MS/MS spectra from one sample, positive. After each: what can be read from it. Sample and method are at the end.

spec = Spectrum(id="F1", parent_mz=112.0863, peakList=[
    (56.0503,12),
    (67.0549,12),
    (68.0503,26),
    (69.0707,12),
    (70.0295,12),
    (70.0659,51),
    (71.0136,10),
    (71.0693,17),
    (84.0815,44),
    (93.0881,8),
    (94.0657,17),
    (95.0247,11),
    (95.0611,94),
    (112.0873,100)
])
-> No formula scored well. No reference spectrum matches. Elutes at 0.1 min. Collision energy 30.

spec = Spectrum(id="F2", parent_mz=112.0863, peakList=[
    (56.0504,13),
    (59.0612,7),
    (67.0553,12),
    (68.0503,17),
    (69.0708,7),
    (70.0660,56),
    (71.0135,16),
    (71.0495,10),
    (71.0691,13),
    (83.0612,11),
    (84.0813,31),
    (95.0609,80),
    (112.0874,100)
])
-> Precursor loses NH3 to 95.0609. No formula scored well. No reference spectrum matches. Elutes at 0.3 min. Collision energy 30.

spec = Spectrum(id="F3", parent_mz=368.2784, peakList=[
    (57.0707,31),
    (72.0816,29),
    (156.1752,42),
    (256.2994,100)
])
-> Best ion formula, uncertain: C21H38NO4+. Confidence 0.57. Elutes at 0.3 min. Collision energy 30.
Annotated peaks: 57.0707 C4H9+; 72.0816 C4H10N+; 156.1752 C10H22N+

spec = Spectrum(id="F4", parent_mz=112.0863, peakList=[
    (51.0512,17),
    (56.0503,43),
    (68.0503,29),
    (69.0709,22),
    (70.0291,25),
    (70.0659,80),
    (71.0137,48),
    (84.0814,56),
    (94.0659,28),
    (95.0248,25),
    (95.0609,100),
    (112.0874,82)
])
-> [M+H]+ of C5H9N3, probably Histamine, NCCc1c[nH]cn1. A better scan would help confirm this. Confidence 0.88. Elutes at 0.4 min. Collision energy 30.
Ranked candidates for C5H9N3 [M+H]+: Histamine, NCCc1c[nH]cn1 (88%); something else (12%)
Annotated peaks: 56.0503 C3H6N+ (loss of C2H4N2); 68.0503 C4H6N+ (loss of CH4N2); 70.0659 C4H8N+ (loss of CH2N2); 95.0609 C5H7N2+ (loss of NH3); 112.0874 C5H10N3+ (precursor)

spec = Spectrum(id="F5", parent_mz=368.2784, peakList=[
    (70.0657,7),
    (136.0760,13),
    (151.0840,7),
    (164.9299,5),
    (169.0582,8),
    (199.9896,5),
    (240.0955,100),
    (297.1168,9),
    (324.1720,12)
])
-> No formula scored well. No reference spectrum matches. Elutes at 0.4 min. Collision energy 30.

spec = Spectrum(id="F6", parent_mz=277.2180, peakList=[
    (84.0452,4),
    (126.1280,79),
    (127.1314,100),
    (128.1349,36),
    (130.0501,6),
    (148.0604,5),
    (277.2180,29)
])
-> No formula scored well. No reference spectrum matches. Elutes at 0.7 min. Collision energy 30.

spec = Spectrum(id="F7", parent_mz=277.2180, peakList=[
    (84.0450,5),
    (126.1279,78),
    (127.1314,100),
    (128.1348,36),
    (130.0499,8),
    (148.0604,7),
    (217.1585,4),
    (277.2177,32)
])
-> No formula scored well. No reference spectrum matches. Elutes at 0.8 min. Collision energy 30.

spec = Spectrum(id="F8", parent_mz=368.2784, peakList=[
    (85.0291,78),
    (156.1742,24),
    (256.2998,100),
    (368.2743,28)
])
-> Ion formula C21H38NO4+; adduct and structure open. Confidence 0.93. Elutes at 0.9 min. Collision energy 30.
Annotated peaks: 85.0291 C4H5O2+; 156.1742 C10H22N+

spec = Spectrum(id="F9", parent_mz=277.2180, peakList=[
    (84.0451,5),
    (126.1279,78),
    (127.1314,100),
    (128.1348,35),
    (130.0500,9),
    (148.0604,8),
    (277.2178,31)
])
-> No formula scored well. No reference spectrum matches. Elutes at 0.9 min. Collision energy 30.

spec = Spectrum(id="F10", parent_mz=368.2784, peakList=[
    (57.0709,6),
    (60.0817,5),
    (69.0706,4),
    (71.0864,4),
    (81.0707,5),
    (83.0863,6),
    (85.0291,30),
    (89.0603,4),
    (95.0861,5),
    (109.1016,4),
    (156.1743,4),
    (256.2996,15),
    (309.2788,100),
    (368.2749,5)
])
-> Best ion formula, uncertain: C21H38NO4+. A better scan would help confirm this. Confidence 0.89. Elutes at 1.0 min. Collision energy 30.
Annotated peaks: 69.0706 C5H9+; 71.0864 C5H11+; 81.0707 C6H9+; 83.0863 C6H11+; 85.0291 C4H5O2+; 95.0861 C7H11+; 109.1016 C8H13+; 156.1743 C10H22N+; 309.2788 C20H37O2+ (loss of CHNO2); 368.2749 C21H38NO4+ (precursor)

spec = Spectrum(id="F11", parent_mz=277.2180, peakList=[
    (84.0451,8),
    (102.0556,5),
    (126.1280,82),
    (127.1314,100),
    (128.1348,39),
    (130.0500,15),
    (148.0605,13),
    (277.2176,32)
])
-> No formula scored well. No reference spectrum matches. Elutes at 1.0 min. Collision energy 30.

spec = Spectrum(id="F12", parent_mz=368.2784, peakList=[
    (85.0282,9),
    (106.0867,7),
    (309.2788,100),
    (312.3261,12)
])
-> Candidate ion formulas, none certain: C21H38NO4+ 0.67. Under C21H38NO4+: assigned ions: 309.2788 C20H37O2+, 106.0867 C4H12NO2+, 85.0282 C4H5O2+. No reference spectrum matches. Elutes at 1.1 min. Collision energy 30.

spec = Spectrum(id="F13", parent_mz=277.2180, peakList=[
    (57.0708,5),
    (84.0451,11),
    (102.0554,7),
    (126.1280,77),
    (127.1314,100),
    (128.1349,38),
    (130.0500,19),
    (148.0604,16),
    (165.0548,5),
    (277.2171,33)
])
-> No formula scored well. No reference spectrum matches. Elutes at 1.1 min. Collision energy 30.

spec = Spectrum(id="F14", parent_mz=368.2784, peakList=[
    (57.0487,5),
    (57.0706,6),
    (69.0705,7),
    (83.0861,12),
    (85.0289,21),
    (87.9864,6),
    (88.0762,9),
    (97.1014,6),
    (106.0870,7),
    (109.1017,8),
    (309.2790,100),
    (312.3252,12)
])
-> Candidate ion formulas, none certain: C21H38NO4+ 0.80. Under C21H38NO4+: fragments: 309.2790 C20H37O2+, 109.1017 C8H13+, 106.0870 C4H12NO2+, 97.1014 C7H13+, 88.0762 C4H10NO+, 85.0289 C4H5O2+, 83.0861 C6H11+, 69.0705 C5H9+, 57.0706 C4H9+. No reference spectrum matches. Elutes at 1.2 min. Collision energy 30.

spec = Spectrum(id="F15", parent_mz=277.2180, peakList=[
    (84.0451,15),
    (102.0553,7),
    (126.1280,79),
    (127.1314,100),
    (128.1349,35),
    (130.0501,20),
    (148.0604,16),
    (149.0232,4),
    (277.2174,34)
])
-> No formula scored well. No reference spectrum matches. Elutes at 1.3 min. Collision energy 30.

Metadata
Organism or sample type: Homo sapiens
MS platform: Thermo LTQ XL
Material: lung tissue
This injection: chromatography: Reversed phase; ACQUITY UPLC BEH C18 (50 x 2.1mm,1.7um)
Data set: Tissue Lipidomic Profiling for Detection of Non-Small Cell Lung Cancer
